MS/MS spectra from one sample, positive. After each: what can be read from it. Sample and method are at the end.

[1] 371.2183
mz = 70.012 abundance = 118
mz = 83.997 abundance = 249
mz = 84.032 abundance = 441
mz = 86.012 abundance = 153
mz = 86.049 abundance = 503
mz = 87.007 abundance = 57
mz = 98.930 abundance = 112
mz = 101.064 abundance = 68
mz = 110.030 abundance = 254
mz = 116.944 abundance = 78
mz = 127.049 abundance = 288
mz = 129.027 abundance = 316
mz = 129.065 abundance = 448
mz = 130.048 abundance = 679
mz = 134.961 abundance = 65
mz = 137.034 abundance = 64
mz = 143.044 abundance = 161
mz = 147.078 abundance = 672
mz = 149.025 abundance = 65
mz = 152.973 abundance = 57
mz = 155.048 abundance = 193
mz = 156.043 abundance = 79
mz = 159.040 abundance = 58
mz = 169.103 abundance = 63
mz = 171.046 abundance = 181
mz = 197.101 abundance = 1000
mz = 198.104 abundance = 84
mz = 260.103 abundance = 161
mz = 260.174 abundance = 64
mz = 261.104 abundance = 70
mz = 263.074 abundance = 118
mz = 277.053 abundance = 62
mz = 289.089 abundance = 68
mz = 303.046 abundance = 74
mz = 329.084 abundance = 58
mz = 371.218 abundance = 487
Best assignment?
Low-mass fragments fit 143.044 C5H7N2O3+, 87.007 C3H3O3+. Eluted at 56 s.

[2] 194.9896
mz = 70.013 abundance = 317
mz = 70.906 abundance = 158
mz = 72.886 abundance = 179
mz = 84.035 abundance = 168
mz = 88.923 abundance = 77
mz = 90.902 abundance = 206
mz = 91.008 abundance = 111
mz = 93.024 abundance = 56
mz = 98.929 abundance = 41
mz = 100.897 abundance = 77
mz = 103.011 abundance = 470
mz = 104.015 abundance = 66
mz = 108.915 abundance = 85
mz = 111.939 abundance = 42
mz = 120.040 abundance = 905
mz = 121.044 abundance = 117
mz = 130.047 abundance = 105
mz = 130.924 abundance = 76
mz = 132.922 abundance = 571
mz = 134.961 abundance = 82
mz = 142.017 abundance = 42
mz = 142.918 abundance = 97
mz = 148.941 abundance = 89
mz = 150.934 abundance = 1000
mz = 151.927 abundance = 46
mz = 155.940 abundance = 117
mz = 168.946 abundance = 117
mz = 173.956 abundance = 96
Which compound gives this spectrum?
Reads as inorganic or metal-containing ion. (p = 0.80). Eluted at 98 s.

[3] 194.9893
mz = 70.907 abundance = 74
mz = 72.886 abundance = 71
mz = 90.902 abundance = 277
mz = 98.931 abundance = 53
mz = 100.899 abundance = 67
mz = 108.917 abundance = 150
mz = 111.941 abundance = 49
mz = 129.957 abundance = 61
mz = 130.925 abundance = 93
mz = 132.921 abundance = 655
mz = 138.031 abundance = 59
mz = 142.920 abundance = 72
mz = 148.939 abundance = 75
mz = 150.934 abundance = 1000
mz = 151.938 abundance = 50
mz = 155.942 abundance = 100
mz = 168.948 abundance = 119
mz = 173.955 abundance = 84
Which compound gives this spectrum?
Reads as inorganic or metal-containing ion. (p = 0.80). Eluted at 2 s.

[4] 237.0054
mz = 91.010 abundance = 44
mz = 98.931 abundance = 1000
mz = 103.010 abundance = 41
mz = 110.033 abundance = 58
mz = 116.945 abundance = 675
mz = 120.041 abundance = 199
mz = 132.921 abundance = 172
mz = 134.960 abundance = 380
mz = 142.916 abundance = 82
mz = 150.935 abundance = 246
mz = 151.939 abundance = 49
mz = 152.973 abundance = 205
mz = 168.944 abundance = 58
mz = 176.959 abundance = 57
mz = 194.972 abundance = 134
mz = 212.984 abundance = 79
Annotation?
Reads as inorganic or metal-containing ion. (p = 0.80). Eluted at 107 s.

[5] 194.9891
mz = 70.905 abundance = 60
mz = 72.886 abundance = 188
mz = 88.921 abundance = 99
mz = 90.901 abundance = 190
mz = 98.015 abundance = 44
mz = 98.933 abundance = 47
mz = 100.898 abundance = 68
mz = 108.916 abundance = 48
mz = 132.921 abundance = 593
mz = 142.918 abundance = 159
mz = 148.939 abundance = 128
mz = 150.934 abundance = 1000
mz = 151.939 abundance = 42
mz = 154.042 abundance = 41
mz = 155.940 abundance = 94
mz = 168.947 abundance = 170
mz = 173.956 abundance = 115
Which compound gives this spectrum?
Reads as inorganic or metal-containing ion. (p = 0.80). Eluted at 7 s.

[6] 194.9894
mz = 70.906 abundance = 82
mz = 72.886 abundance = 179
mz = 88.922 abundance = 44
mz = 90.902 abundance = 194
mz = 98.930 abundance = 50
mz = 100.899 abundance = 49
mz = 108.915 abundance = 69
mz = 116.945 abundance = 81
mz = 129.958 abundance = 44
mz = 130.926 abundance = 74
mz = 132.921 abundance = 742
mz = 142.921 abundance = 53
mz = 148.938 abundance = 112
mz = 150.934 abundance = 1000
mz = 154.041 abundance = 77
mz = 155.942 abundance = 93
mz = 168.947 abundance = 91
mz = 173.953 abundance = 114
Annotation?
Reads as inorganic or metal-containing ion. (p = 0.80). Eluted at 9 s.

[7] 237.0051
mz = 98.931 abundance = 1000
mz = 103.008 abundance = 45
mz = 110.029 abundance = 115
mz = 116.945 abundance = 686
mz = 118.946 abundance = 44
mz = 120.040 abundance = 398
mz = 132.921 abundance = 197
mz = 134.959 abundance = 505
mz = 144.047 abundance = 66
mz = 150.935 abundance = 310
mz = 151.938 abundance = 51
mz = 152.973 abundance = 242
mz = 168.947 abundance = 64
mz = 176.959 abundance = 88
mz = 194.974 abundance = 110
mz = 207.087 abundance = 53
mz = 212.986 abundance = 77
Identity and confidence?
Reads as inorganic or metal-containing ion. (p = 0.80). Eluted at 105 s.

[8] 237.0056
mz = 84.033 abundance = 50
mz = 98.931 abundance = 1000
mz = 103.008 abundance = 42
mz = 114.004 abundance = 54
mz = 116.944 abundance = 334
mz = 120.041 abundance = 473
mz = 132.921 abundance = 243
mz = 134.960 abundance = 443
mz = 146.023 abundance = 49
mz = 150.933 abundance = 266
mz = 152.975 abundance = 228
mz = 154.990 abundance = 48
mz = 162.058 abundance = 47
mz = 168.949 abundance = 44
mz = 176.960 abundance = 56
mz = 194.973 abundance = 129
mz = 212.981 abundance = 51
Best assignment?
Reads as inorganic or metal-containing ion. (p = 0.80). Eluted at 100 s.

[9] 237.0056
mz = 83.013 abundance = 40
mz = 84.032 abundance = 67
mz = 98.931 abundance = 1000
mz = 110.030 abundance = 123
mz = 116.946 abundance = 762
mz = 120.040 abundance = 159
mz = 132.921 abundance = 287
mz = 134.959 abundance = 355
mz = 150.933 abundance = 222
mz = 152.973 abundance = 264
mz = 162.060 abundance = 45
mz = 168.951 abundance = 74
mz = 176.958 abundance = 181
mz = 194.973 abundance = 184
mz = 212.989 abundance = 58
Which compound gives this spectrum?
Reads as inorganic or metal-containing ion. (p = 0.80). Eluted at 97 s.

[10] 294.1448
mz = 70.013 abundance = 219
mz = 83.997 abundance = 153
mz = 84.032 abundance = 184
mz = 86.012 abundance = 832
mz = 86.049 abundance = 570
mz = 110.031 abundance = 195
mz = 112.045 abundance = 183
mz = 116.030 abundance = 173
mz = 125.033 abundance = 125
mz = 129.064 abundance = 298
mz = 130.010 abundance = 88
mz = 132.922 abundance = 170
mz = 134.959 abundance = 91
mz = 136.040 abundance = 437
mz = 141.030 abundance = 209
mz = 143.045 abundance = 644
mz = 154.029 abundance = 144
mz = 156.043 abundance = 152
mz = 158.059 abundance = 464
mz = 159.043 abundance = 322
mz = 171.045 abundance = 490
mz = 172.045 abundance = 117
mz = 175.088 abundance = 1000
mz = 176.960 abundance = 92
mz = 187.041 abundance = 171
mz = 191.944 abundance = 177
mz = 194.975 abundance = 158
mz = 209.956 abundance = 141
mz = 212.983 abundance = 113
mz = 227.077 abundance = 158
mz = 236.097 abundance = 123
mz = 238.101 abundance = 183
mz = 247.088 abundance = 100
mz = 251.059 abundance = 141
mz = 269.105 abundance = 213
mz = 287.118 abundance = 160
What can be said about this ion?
Tentative formulas, best first: C14H20N3O4+ (score 0.34, explains 58%). Eluted at 41 s.

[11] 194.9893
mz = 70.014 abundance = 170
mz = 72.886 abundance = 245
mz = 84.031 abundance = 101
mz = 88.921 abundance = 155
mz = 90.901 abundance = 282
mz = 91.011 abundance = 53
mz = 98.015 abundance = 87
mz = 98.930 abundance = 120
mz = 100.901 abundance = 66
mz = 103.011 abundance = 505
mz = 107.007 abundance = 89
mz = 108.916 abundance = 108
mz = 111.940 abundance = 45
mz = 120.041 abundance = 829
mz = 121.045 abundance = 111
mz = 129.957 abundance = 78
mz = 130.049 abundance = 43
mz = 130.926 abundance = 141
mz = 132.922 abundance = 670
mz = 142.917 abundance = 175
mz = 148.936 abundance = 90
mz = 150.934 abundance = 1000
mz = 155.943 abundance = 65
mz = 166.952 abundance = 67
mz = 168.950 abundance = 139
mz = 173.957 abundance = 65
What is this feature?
Reads as inorganic or metal-containing ion. (p = 0.80). Eluted at 106 s.

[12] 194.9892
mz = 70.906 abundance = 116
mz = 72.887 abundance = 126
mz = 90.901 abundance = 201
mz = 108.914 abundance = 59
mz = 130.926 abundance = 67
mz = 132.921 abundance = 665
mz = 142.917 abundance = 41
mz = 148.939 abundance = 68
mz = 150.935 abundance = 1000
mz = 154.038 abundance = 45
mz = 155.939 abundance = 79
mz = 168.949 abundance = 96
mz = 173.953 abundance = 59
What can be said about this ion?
Reads as inorganic or metal-containing ion. (p = 0.80). Eluted at 5 s.

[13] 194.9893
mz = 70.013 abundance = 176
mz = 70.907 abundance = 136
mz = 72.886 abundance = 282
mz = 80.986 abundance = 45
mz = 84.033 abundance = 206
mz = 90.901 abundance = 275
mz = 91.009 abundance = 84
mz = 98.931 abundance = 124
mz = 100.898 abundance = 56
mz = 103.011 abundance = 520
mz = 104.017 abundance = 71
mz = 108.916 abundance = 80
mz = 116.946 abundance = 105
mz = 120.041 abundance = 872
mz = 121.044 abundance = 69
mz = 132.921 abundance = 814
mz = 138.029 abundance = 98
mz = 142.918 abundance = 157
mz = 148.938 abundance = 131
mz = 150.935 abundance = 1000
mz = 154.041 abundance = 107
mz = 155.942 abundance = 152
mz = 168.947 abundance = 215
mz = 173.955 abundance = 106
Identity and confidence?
Reads as inorganic or metal-containing ion. (p = 0.80). Eluted at 104 s.

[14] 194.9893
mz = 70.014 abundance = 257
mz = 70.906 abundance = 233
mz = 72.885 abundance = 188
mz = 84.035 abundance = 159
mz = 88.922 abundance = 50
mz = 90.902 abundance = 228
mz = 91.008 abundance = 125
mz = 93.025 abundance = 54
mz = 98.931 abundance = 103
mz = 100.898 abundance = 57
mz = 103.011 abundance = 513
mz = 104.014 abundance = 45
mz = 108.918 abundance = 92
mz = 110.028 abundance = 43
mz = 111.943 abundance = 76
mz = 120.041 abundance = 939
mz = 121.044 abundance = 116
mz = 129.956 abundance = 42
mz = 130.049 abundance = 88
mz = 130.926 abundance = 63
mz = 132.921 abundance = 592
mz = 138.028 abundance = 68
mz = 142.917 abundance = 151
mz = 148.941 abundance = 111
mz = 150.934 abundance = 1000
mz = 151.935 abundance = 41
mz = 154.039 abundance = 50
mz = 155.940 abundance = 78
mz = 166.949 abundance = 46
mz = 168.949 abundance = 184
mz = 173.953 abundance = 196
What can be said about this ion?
Reads as inorganic or metal-containing ion. (p = 0.80). Eluted at 102 s.

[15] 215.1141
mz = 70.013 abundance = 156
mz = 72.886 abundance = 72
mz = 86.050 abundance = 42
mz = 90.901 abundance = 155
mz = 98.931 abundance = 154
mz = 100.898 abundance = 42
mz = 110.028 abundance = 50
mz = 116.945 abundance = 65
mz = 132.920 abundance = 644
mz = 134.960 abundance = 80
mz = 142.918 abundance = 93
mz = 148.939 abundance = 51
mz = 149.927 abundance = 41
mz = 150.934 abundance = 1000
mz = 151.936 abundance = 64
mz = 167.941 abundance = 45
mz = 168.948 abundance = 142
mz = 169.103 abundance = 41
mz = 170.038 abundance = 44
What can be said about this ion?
Reads as inorganic or metal-containing ion. (p = 0.80). Eluted at 54 s.

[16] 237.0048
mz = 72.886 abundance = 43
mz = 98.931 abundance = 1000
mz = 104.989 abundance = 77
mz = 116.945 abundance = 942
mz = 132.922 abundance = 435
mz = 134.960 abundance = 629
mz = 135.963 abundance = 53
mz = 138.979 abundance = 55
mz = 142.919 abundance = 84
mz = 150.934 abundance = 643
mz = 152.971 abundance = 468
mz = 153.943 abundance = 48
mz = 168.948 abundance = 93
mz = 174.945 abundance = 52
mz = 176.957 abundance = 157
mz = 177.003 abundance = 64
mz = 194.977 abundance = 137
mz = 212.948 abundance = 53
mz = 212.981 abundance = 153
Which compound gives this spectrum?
Reads as inorganic or metal-containing ion. (p = 0.80). Eluted at 10 s.

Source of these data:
Sample origin: Pseudomonas fluorescens
Acquired on: impact HD
Study design: Four DSMZ bacterial strains were cultured in four DSMZ media at two temperatures and extracted with methanol or water by C18 SPE. The exometabolome was profiled by LC-MS/MS to validate the predicted ngercheumicin nonribosomal peptide cluster of Photobacterium galatheae.
Run details: extract: methanol; strain: DSM 106121; setting: growth temperature 28 C; medium: DSMZ medium 830
Study: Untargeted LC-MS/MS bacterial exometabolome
